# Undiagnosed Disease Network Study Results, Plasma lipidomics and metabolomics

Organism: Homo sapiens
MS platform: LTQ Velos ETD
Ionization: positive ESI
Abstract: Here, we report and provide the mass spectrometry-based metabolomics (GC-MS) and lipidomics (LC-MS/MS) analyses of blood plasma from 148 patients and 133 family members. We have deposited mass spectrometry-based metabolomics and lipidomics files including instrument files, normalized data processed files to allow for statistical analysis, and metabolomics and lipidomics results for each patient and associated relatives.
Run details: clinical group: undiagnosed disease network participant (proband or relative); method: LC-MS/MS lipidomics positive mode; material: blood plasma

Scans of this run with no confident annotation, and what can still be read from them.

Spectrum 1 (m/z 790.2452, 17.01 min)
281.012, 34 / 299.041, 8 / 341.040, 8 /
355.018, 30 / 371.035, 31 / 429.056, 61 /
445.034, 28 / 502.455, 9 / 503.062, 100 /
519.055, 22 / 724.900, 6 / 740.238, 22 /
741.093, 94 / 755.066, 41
Reads as siloxane background ion. A better scan would help confirm this. Confidence 0.93.

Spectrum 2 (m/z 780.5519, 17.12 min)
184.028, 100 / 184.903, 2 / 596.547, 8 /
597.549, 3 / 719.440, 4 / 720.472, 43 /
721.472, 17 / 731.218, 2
Best ion formula, uncertain: C44H79NO8P+. A better scan would help confirm this. Confidence 0.76.
Assigned peaks: 720.472: C41H69O8P+•; 184.028: C8H9O3P+•

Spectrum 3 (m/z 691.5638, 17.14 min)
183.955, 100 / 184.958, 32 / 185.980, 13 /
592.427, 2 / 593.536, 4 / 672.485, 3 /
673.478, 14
Reads as inorganic or metal-containing ion. A better scan would help confirm this. Confidence 0.69.

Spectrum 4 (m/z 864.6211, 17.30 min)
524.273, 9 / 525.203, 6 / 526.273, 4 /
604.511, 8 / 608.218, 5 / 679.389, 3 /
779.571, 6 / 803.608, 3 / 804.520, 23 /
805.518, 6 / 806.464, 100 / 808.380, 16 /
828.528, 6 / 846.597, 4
Best ion formula, uncertain: C46H90NO11S+. A better scan would help confirm this. Much of the strong signal is not assigned to this ion.

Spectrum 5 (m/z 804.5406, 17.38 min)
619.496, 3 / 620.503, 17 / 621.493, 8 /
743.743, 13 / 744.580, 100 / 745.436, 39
Composition C44H78NNaO8P+; not identified further. What was isolated is the M+2 isotope of that ion.

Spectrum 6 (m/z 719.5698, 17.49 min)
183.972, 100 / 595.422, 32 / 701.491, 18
Best ion formula, uncertain: C39H80N2O7P+. A better scan would help confirm this. Much of the strong signal is not assigned to this ion.

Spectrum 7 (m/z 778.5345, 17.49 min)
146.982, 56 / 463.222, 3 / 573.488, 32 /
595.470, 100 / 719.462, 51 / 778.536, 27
Best ion formula, uncertain: C42H78NNaO8P+. Confidence 0.51.
Assigned peaks: 778.536: C42H78NNaO8P+ (precursor); 719.462: C39H69NaO8P+; 573.488: C37H65O4+; 146.982: C2H5NaO4P+

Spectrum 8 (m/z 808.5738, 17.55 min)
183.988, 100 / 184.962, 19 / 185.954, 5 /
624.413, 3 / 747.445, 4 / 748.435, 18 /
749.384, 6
Best ion formula, uncertain: C46H81NO8P+. What was isolated is the M+2 isotope of that ion.

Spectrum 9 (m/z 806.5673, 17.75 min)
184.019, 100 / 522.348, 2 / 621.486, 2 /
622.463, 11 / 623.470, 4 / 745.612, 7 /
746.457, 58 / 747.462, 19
Best ion formula, uncertain: C46H81NO8P+. A better scan would help confirm this. Much of the strong signal is not assigned to this ion.

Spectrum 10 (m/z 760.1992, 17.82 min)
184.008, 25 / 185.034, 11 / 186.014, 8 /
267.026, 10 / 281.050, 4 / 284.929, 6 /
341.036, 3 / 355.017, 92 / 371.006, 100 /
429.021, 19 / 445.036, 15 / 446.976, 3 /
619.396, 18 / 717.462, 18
Reads as siloxane background ion. A better scan would help confirm this. Confidence 0.93.

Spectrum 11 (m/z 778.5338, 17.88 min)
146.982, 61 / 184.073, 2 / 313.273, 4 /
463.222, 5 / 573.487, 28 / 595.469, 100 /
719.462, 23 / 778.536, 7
Best ion formula, uncertain: C42H78NNaO8P+. Likely class: Glycerophospholipids. Confidence 0.51.
Assigned peaks: 778.536: C42H78NNaO8P+ (precursor); 719.462: C39H69NaO8P+; 573.487: C37H65O4+; 463.222: C23H37NaO6P+; 146.982: C2H5NaO4P+

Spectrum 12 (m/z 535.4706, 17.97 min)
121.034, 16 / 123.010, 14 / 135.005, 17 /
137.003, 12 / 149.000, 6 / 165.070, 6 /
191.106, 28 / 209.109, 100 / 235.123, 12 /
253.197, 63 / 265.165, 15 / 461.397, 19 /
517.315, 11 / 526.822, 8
Composition C34H63O4+; not identified further. A better scan would help confirm this.

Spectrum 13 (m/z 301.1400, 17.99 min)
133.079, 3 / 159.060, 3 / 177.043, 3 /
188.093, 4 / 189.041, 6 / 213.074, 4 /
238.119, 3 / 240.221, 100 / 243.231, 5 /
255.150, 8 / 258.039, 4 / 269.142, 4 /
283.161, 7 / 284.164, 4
Composition C16H22NaO4+; not identified further. This ion alone may not settle the call.

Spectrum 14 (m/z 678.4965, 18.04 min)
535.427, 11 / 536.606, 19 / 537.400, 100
Best ion formula, uncertain: C36H71NO8P+. What was isolated is the M+2 isotope of that ion.

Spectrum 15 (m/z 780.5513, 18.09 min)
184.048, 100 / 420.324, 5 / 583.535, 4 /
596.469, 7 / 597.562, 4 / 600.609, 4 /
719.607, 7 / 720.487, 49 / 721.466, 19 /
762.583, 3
Best ion formula, uncertain: C44H79NO8P+. A better scan would help confirm this. Confidence 0.78.
Assigned peaks: 596.469: C38H62NO4+; 420.324: C22H47NO4P+

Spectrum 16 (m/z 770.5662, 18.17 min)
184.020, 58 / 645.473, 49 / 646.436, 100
Best ion formula, uncertain: C43H81NO8P+.

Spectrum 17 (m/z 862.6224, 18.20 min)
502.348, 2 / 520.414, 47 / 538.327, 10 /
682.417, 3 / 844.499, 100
Composition C46H88NO13+; not identified further. A better scan would help confirm this. Much of the strong signal is not assigned to this ion.

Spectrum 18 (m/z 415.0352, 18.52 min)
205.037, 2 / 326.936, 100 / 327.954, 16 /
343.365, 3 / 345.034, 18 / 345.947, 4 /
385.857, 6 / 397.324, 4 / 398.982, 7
Reads as inorganic or metal-containing ion. A better scan would help confirm this. Confidence 0.78.

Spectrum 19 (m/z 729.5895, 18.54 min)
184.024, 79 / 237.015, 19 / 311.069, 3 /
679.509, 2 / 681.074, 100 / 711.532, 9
Best ion formula, uncertain: C41H82N2O6P+. A better scan would help confirm this. Much of the strong signal is not assigned to this ion.

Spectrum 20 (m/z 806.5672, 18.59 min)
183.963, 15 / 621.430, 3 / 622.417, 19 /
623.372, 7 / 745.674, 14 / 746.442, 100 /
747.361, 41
Composition C46H81NO8P+; not identified further. A better scan would help confirm this. Much of the strong signal is not assigned to this ion.

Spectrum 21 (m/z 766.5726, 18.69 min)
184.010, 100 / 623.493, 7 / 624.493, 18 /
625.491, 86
Best ion formula, uncertain: C44H81NO7P+. A better scan would help confirm this.

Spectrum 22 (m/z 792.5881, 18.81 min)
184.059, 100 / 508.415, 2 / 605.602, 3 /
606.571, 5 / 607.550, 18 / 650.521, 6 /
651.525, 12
Best ion formula, uncertain: C46H83NO7P+.

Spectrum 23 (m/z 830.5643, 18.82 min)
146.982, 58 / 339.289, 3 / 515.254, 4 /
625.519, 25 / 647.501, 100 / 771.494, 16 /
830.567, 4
Likely formula C46H82NO8P ([M+Na]+, ion C46H82NNaO8P+). Confidence 0.78.
Assigned peaks: 830.567: C46H82NNaO8P+ (precursor); 771.494: C43H73NaO8P+; 625.519: C41H69O4+; 146.982: C2H5NaO4P+

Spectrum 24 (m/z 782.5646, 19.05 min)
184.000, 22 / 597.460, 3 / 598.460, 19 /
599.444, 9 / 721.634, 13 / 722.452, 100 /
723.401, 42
Best ion formula, uncertain: C44H81NO8P+. A better scan would help confirm this. Much of the strong signal is not assigned to this ion.

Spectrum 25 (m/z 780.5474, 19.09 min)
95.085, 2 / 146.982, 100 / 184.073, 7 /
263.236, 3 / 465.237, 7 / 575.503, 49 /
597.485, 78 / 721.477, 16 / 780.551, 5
Likely formula C42H80NO8P ([M+Na]+, ion C42H80NNaO8P+). Likely class: Glycerophospholipids. Confidence 0.83.
Assigned peaks: 780.551: C42H80NNaO8P+ (precursor); 721.477: C39H71NaO8P+; 575.503: C37H67O4+; 465.237: C23H39NaO6P+; 146.982: C2H5NaO4P+

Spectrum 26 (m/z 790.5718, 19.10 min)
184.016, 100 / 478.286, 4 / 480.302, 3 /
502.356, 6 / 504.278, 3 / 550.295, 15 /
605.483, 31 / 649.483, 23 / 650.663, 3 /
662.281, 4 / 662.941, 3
Best ion formula, uncertain: C46H81NO7P+. A better scan would help confirm this. Confidence 0.81.
Assigned peaks: 649.483: C38H68NO5P+•; 184.016: C7H7NO3P+

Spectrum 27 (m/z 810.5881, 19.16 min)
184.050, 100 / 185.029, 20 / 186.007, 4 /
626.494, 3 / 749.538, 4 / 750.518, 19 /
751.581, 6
Best ion formula, uncertain: C46H83NO8P+. What was isolated is the M+2 isotope of that ion. Confidence 0.54.

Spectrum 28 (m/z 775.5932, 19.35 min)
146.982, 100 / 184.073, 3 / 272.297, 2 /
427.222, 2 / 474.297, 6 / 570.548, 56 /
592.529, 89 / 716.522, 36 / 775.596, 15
Best ion formula, uncertain: C42H84N2O8P+. A better scan would help confirm this. Confidence 0.80.
Assigned peaks: 775.596: C42H84N2O8P+ (precursor); 716.522: C39H75NO8P+; 592.529: C37H70NO4+; 474.297: C24H45NO6P+

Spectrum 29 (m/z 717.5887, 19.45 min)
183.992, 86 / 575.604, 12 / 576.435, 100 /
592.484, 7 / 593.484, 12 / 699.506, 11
Best ion formula, uncertain: C40H82N2O6P+.
